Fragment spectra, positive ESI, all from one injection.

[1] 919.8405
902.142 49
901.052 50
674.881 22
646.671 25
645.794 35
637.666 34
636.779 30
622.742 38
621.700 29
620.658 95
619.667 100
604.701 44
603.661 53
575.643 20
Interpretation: Tentative composition C57H111N2O6+. Another ion of the same compound would help confirm this. Retention 28.8 min.

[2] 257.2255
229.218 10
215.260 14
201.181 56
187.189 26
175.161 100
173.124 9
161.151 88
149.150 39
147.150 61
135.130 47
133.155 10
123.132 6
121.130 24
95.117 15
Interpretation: The ion is C19H29+. A better scan would help confirm this. Much of the strong signal is not assigned to this ion. Retention 29.4 min.

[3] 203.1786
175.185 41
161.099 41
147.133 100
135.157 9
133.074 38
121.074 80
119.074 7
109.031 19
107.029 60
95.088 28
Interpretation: Tentative composition C15H23+. A better scan would help confirm this. Much of the strong signal is not assigned to this ion. Retention 28.6 min.

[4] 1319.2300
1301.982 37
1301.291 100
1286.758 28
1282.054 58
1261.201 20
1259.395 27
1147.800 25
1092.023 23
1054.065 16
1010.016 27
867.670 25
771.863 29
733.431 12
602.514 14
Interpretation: Tentative composition C90H160NO4+. Another ion of the same compound would help confirm this. Retention 29.3 min.

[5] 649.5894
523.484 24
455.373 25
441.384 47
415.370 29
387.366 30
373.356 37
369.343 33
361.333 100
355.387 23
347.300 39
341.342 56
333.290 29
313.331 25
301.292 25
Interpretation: Tentative composition C45H77O2+. A better scan would help confirm this. Much of the strong signal is not assigned to this ion. Retention 28.6 min.

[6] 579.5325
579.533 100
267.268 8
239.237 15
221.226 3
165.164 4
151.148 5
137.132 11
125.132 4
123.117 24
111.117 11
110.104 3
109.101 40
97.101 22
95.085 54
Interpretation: Tentative composition C37H71O4+. Retention 28.8 min.
Annotated peaks: 95.085 = C7H11+ | 97.101 = C7H13+ | 109.101 = C8H13+ | 111.117 = C8H15+ | 123.117 = C9H15+ | 125.132 = C9H17+ | 137.132 = C10H17+ | 151.148 = C11H19+ | 165.164 = C12H21+ | 221.226 = C16H29+ | 239.237 = C16H31O+ | 267.268 = C18H35O+ | 579.533 = C37H71O4+ precursor

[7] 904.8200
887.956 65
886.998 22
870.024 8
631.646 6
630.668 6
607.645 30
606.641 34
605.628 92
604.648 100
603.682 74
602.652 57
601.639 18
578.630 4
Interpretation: Tentative composition C57H108NO6+. What was isolated is the M+2 isotope of that ion. Retention 28.3 min.

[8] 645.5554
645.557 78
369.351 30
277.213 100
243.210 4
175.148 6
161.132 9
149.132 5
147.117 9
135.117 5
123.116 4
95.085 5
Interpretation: Tentatively the lipid CE 16:1 (C43H74O2, [M+Na]+). Retention 28.5 min.
Annotated peaks: 95.085 = C7H11+ | 123.116 = C9H15+ | 135.117 = C10H15+ | 147.117 = C11H15+ | 149.132 = C11H17+ | 161.132 = C12H17+ | 175.148 = C13H19+ | 243.210 = C18H27+ | 277.213 = C16H30NaO2+ | 369.351 = C27H45+ | 645.557 = C43H74NaO2+ precursor

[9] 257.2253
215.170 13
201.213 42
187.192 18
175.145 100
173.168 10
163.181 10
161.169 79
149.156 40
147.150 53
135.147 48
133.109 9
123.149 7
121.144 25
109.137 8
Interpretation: The ion is C19H29+. A better scan would help confirm this. Much of the strong signal is not assigned to this ion. Retention 28.6 min.

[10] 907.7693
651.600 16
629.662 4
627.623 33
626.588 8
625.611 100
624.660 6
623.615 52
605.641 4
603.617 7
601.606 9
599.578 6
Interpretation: The ion is C57H104NaO6+. A better scan would help confirm this. Retention 28.5 min.

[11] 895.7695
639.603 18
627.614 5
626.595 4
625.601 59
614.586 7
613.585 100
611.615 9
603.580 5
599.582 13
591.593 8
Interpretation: The ion is C56H104NaO6+. A better scan would help confirm this. Retention 28.5 min.

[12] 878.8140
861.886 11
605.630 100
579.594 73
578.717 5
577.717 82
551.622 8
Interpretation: The ion is C55H108NO6+. A better scan would help confirm this. Retention 28.7 min.

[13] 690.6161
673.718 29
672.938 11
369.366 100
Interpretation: Tentative composition C47H80NO2+. A better scan would help confirm this. Much of the strong signal is not assigned to this ion. Retention 28.4 min.

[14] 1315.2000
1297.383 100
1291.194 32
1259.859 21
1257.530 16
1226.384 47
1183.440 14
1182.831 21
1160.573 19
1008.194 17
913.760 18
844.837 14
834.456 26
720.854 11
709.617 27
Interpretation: The ion is C90H156NO4+. Another ion of the same compound would help confirm this. Retention 28.6 min.

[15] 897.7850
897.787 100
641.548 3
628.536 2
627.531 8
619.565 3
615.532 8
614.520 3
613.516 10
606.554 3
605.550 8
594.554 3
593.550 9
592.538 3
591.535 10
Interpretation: Likely formula C56H106O6 ([M+Na]+, ion C56H106NaO6+). Likely class: Glycerolipids. Retention 29.2 min.
Annotated peaks: 591.535 = C38H71O4+ | 593.550 = C38H73O4+ | 605.550 = C39H73O4+ | 613.516 = C38H70NaO4+ | 619.565 = C40H75O4+ | 627.531 = C39H72NaO4+ | 641.548 = C40H74NaO4+ | 897.787 = C56H106NaO6+ precursor

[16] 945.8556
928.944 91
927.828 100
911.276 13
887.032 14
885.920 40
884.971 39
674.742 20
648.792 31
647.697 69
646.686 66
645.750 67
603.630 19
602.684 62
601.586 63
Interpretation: Tentative composition C59H113N2O6+. Another ion of the same compound would help confirm this. Retention 28.8 min.

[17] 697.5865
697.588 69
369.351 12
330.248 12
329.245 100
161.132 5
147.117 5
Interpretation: Likely formula C47H78O2 ([M+Na]+, ion C47H78NaO2+). Likely class: Steroids and steroid derivatives. Retention 28.7 min.
Annotated peaks: 147.117 = C11H15+ | 161.132 = C12H17+ | 329.245 = C20H34NaO2+ | 369.351 = C27H45+ | 697.588 = C47H78NaO2+ precursor

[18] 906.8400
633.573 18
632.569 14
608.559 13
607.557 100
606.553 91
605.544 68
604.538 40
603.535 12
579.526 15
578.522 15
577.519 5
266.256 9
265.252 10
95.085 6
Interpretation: The ion is C57H110NO6+. What was isolated is the M+2 isotope of that ion. Retention 28.7 min.

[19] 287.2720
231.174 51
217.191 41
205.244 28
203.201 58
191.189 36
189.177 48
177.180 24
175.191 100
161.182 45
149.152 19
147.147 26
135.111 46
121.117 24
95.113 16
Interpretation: The ion is C21H35+. A better scan would help confirm this. Much of the strong signal is not assigned to this ion. Retention 28.6 min.

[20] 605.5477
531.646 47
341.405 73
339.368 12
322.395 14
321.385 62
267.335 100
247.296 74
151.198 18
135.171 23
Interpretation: The ion is C39H73O4+. A better scan would help confirm this. Retention 28.8 min.

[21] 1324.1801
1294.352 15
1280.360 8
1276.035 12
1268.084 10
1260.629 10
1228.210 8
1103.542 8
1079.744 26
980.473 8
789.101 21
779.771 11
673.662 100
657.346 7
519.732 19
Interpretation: Tentative composition C90H156NaO4+. Another ion of the same compound would help confirm this. Much of the strong signal is not assigned to this ion. Retention 29.4 min.

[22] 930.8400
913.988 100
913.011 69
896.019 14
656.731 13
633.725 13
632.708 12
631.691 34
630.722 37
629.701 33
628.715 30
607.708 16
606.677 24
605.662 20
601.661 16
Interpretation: Tentative composition C59H110NO6+. What was isolated is the M+2 isotope of that ion. Retention 28.4 min.

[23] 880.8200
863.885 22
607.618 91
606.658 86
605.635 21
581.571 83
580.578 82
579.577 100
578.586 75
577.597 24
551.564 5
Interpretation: Tentative composition C55H108NO6+. What was isolated is the M+2 isotope of that ion. Retention 28.9 min.

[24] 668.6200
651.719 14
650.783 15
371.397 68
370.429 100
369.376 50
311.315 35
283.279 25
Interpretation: Tentative composition C41H82NO5+. A better scan would help confirm this. Retention 28.7 min.

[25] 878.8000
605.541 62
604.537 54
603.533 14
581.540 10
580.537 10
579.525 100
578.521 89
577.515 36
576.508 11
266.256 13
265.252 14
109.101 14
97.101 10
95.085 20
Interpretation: Fragments with one fitting formula: 109.101 C8H13+, 97.101 C7H13+, 95.085 C7H11+. Formula: undetermined. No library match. Retention 28.3 min.

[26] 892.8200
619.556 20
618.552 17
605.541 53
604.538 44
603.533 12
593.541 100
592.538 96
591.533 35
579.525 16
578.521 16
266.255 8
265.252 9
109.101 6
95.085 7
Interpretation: The ion is C56H108NO6+. What was isolated is the M+2 isotope of that ion. Retention 28.4 min.

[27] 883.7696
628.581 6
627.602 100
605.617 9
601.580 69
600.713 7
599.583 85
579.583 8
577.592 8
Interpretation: The ion is C55H104NaO6+. A better scan would help confirm this. Retention 28.8 min.

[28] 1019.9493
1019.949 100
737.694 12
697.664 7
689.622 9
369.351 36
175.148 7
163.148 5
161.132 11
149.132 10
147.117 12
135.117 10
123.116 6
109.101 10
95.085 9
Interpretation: Likely formula C72H122O2 ([M+H]+, ion C72H123O2+). A better scan would help confirm this. Retention 29.3 min.
Annotated peaks: 95.085 = C7H11+ | 109.101 = C8H13+ | 123.116 = C9H15+ | 135.117 = C10H15+ | 147.117 = C11H15+ | 149.132 = C11H17+ | 161.132 = C12H17+ | 163.148 = C12H19+ | 175.148 = C13H19+ | 369.351 = C27H45+ | 689.622 = C48H81O2+ | 697.664 = C51H85+ | 737.694 = C54H89+ | 1019.949 = C72H123O2+ precursor
Ranked candidates for C72H122O2 [M+H]+: CC(C)CCCC(C)C1CCC2C3CC=C4CC(CCCCCCCCC=CCCCCCCCC(=O)OC5CCC6(C)C(=CCC7C6CCC6(C)C(C(C)CCCC(C)C)CCC76)C5)CCC4(C)C3CCC12C, p=25% | something else, p=75%

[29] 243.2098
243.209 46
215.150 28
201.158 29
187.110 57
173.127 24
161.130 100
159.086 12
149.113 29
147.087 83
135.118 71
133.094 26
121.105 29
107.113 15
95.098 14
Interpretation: The ion is C18H27+. A better scan would help confirm this. Much of the strong signal is not assigned to this ion. Retention 28.6 min.

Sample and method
MS platform: LTQ Velos ETD
This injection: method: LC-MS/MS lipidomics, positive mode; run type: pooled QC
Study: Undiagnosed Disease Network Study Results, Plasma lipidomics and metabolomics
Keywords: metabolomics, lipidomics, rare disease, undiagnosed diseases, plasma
